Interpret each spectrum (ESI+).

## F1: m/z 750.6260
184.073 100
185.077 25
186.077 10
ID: Ion formula probably C42H87NO7P+. The selected precursor is its M+2 isotope peak. Confidence 0.58. It comes off at 22.6 min.

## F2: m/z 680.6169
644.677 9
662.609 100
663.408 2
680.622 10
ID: Likely the lipid Cer 42:2;O4 (C42H81NO5, [M+H]+). Confidence 0.80. It comes off at 22.6 min.

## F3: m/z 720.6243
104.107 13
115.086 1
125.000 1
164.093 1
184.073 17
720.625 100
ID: Main product ions: 184.073 C5H15NO4P+, 104.107 C5H14NO+. A weak lead: LPC O-33:0, C41H86NO6P, [M+H]+. Confidence 0.81. It comes off at 22.6 min.

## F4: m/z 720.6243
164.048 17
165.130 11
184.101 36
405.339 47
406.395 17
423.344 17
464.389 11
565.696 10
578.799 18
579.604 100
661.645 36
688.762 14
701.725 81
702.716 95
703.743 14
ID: Ion formula probably C41H87NO6P+. This scan alone may not settle the call. It comes off at 22.6 min.

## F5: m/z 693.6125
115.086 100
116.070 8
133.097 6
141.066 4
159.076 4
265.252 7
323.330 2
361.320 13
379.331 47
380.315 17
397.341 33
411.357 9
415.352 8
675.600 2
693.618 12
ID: Assigned ions: 397.341 C23H45N2O3+, 380.315 C23H42NO3+, 379.331 C23H43N2O2+, 115.086 C5H11N2O+. Likely formula C42H80N2O5 ([M+H]+, ion C42H81N2O5+). Confidence 0.96. It comes off at 22.6 min.
Candidates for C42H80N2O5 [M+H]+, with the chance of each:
- CCCCCCCCCCCCCCCC(CC(=O)NC(CCCN)C(=O)O)OC(=O)CCCCCCCCCC1CC1CCCCCC, p=0.24
- CCCCCCCCCC=CCCCCCCCC(=O)OC(CCCCCCCCC)CCCCCCCC(=O)NC(CCCN)C(=O)O, p=0.03
- CCCCCCCCC=CCCCCCCCCC(=O)OC(CCCCCCCCCCCCCCC)CC(=O)NC(CCCN)C(=O)O (in silico), p=0.03
- other, p=0.70

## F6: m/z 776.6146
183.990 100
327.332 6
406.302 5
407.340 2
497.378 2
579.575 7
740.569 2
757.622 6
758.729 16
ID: Ion formula probably C43H87NO8P+. This scan alone may not settle the call. Some main peaks are unassigned, so the spectrum may be mixed. It comes off at 22.7 min.

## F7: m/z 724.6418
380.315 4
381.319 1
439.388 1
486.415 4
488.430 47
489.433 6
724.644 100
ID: Tentative formulas, best first: C44H86NO6+ (78% of fragment height). Assuming C44H86NO6+: main product ions: 488.430 C28H58NO5+, 486.415 C28H56NO5+, 380.315 C23H42NO3+. It comes off at 22.7 min.

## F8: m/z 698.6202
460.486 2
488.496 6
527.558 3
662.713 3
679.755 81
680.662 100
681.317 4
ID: Likely inorganic or metal-containing ion. Confidence 0.80. It comes off at 22.7 min.

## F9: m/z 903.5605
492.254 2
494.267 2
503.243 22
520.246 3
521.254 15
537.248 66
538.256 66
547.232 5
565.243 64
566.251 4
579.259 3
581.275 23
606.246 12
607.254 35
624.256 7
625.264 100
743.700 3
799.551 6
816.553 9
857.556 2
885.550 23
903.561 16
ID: Peaks explained: 625.264 C35H37N4O7+, 538.256 C34H36NO5+. Tentatively C=Cc1c(C)c2cc3nc(c4c5nc(cc6[nH]c(cc1[nH]2)c(C)c6CC)C(C)=C5C(=O)OC4(O)C(=O)OC)C(CCC(=O)OCC=C(C)CCCC(C)CCCC(C)CCCC(C)C)C3C or a related isomer (C55H74N4O7, [M+H]+). Confidence 0.63. It comes off at 22.7 min.
Candidates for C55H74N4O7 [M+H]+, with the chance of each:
- C=Cc1c(C)c2cc3nc(c4c5nc(cc6[nH]c(cc1[nH]2)c(C)c6CC)C(C)=C5C(=O)OC4(O)C(=O)OC)C(CCC(=O)OCC=C(C)CCCC(C)CCCC(C)CCCC(C)C)C3C, p=0.63
- other, p=0.37

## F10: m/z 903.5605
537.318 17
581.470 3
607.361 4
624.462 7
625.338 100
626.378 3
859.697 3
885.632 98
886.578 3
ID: Tentatively C=Cc1c(C)c2cc3nc(c4c5nc(cc6[nH]c(cc1[nH]2)c(C)c6CC)C(C)=C5C(=O)OC4(O)C(=O)OC)C(CCC(=O)OCC=C(C)CCCC(C)CCCC(C)CCCC(C)C)C3C or a related isomer (C55H74N4O7, [M+H]+). This scan alone may not settle the call. Confidence 0.57. It comes off at 22.7 min.
Candidates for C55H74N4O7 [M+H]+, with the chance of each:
- C=Cc1c(C)c2cc3nc(c4c5nc(cc6[nH]c(cc1[nH]2)c(C)c6CC)C(C)=C5C(=O)OC4(O)C(=O)OC)C(CCC(=O)OCC=C(C)CCCC(C)CCCC(C)CCCC(C)C)C3C, p=0.57
- other, p=0.43

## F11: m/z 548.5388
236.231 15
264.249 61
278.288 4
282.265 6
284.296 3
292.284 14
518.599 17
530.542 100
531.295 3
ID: Ion formula probably C36H70NO2+. This scan alone may not settle the call. Some main peaks are unassigned, so the spectrum may be mixed. It comes off at 22.7 min.

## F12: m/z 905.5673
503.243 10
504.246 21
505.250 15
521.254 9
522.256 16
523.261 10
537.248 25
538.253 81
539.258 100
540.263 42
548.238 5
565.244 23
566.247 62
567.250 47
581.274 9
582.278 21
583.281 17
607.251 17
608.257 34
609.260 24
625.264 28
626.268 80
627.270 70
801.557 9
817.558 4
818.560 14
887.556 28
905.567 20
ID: Tentatively C=Cc1c(C)c2cc3nc(c4c5nc(cc6[nH]c(cc1[nH]2)c(C)c6CC)C(C)=C5C(=O)OC4(O)C(=O)OC)C(CCC(=O)OCC=C(C)CCCC(C)CCCC(C)CCCC(C)C)C3C or a related isomer (C55H74N4O7, [M+H]+). The selected precursor is its M+2 isotope peak. Confidence 0.56. It comes off at 22.8 min.

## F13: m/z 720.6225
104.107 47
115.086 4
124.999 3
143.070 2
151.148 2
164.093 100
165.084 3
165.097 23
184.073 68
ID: Main product ions: 184.073 C5H15NO4P+, 104.107 C5H14NO+. Ion formula probably C41H87NO6P+. It comes off at 22.8 min.

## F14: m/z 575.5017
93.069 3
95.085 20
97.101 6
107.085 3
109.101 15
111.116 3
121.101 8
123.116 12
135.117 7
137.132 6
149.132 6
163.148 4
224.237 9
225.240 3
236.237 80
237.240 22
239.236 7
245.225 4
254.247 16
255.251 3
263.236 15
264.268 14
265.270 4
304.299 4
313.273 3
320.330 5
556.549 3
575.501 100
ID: Main product ions: 109.101 C8H13+, 95.085 C7H11+. Ion formula probably C37H67O4+. It comes off at 22.8 min.

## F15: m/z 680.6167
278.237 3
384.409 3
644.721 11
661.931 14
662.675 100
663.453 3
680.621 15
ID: Likely inorganic or metal-containing ion. Confidence 0.80. It comes off at 22.8 min.

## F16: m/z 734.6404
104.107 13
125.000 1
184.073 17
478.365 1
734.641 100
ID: Assigned ions: 184.073 C5H15NO4P+, 104.107 C5H14NO+. A weak lead: PC O-34:0, C42H88NO6P, [M+H]+. Confidence 0.57. It comes off at 22.8 min.

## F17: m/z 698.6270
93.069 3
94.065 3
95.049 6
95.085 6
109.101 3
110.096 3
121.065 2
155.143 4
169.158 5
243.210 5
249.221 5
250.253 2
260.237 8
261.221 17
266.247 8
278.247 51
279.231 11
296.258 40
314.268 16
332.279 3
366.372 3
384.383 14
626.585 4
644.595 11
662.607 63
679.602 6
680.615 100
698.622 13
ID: Peaks explained: 680.615 C42H82NO5+, 662.607 C42H80NO4+, 296.258 C18H34NO2+, 278.247 C18H32NO+. Likely formula C42H83NO6 ([M+H]+, ion C42H84NO6+). Confidence 0.99. It comes off at 22.8 min.

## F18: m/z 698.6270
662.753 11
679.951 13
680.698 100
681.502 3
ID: Ion formula probably C42H84NO6+. Some main peaks are unassigned, so the spectrum may be mixed. It comes off at 22.8 min.

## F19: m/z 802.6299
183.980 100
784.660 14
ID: Ion formula probably C45H89NO8P+. Confidence 0.51. It comes off at 22.9 min.

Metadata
Source given for the study: soil microbial community
Acquired on: LTQ Orbitrap Velos Pro
Preparation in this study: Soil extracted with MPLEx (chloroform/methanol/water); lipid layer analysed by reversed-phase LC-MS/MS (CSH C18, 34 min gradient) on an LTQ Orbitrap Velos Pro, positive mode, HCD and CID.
Material: arid grassland soil
Treatment: dry soil, no rewetting
Method: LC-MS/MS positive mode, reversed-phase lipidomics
Time: 0 min after wet-up
Project: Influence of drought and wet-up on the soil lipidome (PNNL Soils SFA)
